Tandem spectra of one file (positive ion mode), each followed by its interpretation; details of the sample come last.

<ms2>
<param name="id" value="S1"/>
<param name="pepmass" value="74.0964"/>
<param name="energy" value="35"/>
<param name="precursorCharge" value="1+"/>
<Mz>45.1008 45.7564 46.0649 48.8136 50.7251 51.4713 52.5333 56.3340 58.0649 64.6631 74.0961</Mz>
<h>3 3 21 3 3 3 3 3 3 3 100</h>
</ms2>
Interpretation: Composition C4H12N+; not identified further. Class: Organonitrogen compounds. Retention time: 13.4 min.
Fragment ions: m/z 74.0961 precursor; m/z 58.0649 C3H8N+; m/z 46.0649 C2H8N+

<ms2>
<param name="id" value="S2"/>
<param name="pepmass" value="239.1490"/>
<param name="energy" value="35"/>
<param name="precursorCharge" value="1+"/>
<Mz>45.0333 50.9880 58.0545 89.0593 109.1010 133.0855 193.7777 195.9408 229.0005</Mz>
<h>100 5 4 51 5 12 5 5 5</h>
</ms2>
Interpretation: Likely pentaethylene glycol, OCCOCCOCCOCCOCCO or a close isomer (C10H22O6, [M+H]+). Class: Organooxygen compounds. Retention time: 13.4 min.
Ranked candidates for C10H22O6 [M+H]+: pentaethylene glycol, OCCOCCOCCOCCOCCO, p=0.48; something else, p=0.52
Fragment ions: m/z 133.0855 C6H13O3+; m/z 109.1010 C8H13+; m/z 89.0593 C4H9O2+; m/z 45.0333 C2H5O+

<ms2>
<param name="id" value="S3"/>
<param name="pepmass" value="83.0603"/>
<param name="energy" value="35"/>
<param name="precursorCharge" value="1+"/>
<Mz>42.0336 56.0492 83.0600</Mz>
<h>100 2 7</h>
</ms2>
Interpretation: Composition C4H7N2+; not identified further. Retention time: 13.4 min.
Fragment ions: m/z 83.0600 precursor; m/z 42.0336 C2H4N+

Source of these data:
Organism or sample type: Homo sapiens
Acquired on: Thermo Orbitrap Fusion Lumos Tribrid
Method: HILIC positive
Time: day 28 after CAR T infusion
Clinical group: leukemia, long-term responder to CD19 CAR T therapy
Material: bone marrow serum
Treatment: CD19 CAR T cell therapy
Run details: outcome: Long-term responders
Data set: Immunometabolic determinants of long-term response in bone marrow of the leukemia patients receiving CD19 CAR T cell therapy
